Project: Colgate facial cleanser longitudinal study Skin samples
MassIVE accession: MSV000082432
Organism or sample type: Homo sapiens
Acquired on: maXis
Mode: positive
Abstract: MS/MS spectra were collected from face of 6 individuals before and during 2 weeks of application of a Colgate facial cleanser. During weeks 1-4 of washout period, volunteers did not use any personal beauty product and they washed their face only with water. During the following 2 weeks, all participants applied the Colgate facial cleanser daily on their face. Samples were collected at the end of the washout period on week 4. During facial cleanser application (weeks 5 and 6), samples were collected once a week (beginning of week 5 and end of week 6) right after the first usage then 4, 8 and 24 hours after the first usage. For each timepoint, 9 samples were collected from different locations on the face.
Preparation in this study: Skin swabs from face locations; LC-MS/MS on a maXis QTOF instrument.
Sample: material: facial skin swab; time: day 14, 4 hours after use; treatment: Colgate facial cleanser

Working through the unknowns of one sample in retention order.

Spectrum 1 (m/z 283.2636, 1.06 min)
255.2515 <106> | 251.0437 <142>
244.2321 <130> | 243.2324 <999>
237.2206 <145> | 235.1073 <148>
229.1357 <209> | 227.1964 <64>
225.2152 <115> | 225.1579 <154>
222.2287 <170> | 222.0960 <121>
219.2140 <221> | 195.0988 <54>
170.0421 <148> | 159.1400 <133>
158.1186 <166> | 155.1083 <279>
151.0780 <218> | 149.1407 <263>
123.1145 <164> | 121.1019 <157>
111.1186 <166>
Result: Mass differences fit C2H6O to 237.2206. Tentatively the lipid FA 16:1 ethyl ester (C18H34O2, [M+H]+). Some main peaks are unassigned, so the spectrum may be mixed.

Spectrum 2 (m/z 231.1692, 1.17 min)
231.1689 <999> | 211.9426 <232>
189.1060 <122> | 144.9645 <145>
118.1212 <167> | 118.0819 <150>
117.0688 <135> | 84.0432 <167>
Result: Composition C11H23N2O3+; not identified further. A better scan would help confirm this.

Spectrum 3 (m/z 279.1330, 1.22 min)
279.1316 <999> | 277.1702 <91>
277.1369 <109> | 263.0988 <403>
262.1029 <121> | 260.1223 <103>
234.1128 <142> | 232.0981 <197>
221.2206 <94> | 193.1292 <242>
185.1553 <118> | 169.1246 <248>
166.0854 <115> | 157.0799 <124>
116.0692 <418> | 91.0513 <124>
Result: Ion formula probably C14H19N2O4+. A better scan would help confirm this.
